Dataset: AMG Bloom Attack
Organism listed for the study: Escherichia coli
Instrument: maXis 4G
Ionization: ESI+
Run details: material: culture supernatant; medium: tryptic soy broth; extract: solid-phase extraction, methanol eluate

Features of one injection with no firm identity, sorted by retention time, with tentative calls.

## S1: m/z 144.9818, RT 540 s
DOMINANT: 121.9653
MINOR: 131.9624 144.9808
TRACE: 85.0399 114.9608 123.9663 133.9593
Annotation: Reads as inorganic or metal-containing ion. Confidence 0.80.

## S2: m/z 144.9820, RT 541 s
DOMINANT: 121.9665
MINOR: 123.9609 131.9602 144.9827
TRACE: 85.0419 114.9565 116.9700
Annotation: Reads as inorganic or metal-containing ion. Confidence 0.80.

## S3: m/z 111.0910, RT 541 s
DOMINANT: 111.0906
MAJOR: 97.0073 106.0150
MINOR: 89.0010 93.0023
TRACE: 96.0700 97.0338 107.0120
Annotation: Best ion formula, uncertain: C6H11N2+. This scan alone may not settle the call.

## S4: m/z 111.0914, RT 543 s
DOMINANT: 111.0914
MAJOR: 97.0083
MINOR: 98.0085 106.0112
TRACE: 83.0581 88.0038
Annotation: Best ion formula, uncertain: C6H11N2+. This scan alone may not settle the call.

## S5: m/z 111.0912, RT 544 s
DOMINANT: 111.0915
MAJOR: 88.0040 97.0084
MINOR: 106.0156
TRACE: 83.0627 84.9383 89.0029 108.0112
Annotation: Best ion formula, uncertain: C6H11N2+. This scan alone may not settle the call.

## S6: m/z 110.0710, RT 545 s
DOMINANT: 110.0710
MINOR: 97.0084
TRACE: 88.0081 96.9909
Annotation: Ion formula C5H8N3+; adduct and structure open. This scan alone may not settle the call.

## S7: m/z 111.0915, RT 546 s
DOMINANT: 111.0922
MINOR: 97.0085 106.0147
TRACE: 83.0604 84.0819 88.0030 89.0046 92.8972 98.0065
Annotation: Best ion formula, uncertain: C6H11N2+. This scan alone may not settle the call.

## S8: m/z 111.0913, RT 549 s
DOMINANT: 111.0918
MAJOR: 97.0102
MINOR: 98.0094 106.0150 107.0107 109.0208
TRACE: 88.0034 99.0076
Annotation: Best ion formula, uncertain: C6H11N2+. This scan alone may not settle the call.

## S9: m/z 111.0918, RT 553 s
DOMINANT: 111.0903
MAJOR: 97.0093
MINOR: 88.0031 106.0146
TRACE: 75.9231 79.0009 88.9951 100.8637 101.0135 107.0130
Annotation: Best ion formula, uncertain: C6H11N2+.

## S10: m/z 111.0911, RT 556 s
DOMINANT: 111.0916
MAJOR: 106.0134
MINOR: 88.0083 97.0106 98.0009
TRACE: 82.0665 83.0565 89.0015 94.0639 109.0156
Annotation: Best ion formula, uncertain: C6H11N2+. This scan alone may not settle the call.

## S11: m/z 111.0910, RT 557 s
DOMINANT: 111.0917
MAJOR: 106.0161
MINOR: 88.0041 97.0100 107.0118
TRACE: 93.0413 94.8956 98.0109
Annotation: Best ion formula, uncertain: C6H11N2+. This scan alone may not settle the call.

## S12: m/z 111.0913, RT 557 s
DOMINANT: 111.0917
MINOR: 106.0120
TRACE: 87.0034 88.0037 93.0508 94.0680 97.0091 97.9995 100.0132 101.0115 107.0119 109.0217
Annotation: Best ion formula, uncertain: C6H11N2+. This scan alone may not settle the call.

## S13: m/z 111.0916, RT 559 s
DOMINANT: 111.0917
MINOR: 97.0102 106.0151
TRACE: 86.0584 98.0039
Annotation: Best ion formula, uncertain: C6H11N2+.

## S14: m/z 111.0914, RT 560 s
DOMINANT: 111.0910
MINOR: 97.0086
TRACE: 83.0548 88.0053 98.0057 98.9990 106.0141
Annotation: Best ion formula, uncertain: C6H11N2+. This scan alone may not settle the call.

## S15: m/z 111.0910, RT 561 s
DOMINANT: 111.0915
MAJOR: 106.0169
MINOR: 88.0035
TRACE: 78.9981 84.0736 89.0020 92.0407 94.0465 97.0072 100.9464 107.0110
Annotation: Best ion formula, uncertain: C6H11N2+. This scan alone may not settle the call.

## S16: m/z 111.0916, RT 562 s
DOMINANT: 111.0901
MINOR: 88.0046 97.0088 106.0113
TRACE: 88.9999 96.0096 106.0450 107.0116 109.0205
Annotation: Best ion formula, uncertain: C6H11N2+. This scan alone may not settle the call.

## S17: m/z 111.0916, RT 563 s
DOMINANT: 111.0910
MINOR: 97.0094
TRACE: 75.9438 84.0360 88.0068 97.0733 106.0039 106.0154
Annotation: Best ion formula, uncertain: C6H11N2+. This scan alone may not settle the call.

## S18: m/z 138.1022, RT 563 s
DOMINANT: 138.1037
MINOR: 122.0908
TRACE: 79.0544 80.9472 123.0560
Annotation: Best ion formula, uncertain: C7H12N3+.

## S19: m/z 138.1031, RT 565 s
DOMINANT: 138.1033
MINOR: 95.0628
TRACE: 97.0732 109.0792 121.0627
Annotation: Ion formula C7H12N3+; adduct and structure open.

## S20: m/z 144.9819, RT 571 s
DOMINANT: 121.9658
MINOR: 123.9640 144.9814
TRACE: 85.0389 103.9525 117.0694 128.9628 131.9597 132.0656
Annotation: Reads as inorganic or metal-containing ion. Confidence 0.80.

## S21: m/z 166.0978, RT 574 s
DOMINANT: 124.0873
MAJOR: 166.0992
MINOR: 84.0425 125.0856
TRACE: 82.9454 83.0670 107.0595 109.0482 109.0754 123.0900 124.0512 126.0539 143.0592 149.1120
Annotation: Losses from the precursor: C2H2O to 124.0873. Formula candidates: C8H12N3O+, score 0.13.

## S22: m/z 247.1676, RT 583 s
DOMINANT: 124.0880 [C6H10N3+]
MINOR: 125.0929 165.1123 [C8H13N4+ loss of C4H6N2] 189.0083 206.1413 [C10H16N5+ loss of C2H3N]
TRACE: 80.9477 94.0650 [C6H8N+] 99.0915 [C5H11N2+] 119.0825 135.0859 140.1200 146.0688 165.9637 207.0876
Annotation: Ion formula C12H19N6+; adduct and structure open. This scan alone may not settle the call. Confidence 0.95.

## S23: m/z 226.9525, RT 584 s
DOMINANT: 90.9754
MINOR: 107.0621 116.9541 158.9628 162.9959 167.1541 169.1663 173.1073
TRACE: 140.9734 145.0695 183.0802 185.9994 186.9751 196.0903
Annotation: Reads as salt cluster ion (C3HO4F3Na3+). This scan alone may not settle the call. Confidence 0.95.

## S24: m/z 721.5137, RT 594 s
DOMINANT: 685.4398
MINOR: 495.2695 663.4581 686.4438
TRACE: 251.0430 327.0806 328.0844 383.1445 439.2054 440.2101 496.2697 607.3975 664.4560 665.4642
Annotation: Best ion formula, uncertain: C44H70N2O4P+. Another ion of the same compound would help confirm this. Much of the strong signal is not assigned to this ion.

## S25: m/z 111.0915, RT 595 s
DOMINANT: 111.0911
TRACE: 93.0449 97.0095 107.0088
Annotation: Best ion formula, uncertain: C6H11N2+.

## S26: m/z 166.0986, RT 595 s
DOMINANT: 124.0861 [C6H10N3+ loss of C2H2O] 166.0979 [precursor]
MINOR: 125.0735 148.0845
TRACE: 81.0379 81.0707 107.0567 109.0652 [C7H9O+ loss of CH3N3] 122.0836 123.0729 123.0931 [C7H11N2+ loss of HNCO] 137.1078 149.0476 149.0928
Annotation: Likely formula C8H11N3O ([M+H]+, ion C8H12N3O+). Confidence 0.83.
Possible structures for C8H11N3O [M+H]+ (probability): CC(=O)Nc1ccc(C)c(N)n1 (in silico) 0.05; CC(=O)Nc1nc(N)ccc1C (in silico) 0.05; other 0.90

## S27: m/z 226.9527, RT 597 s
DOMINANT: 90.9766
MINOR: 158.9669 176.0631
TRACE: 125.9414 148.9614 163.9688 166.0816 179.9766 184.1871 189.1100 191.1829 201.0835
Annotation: Reads as salt cluster ion (C3HO4F3Na3+). This scan alone may not settle the call. Confidence 0.95.

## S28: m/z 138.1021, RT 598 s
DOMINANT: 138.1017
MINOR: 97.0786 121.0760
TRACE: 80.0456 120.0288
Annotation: Ion formula C7H12N3+; adduct and structure open.

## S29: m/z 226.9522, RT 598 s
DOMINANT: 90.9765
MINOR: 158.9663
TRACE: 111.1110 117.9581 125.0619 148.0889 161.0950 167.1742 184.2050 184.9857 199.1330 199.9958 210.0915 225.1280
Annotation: Reads as salt cluster ion (C3H3O6Na4+). Confidence 0.97.
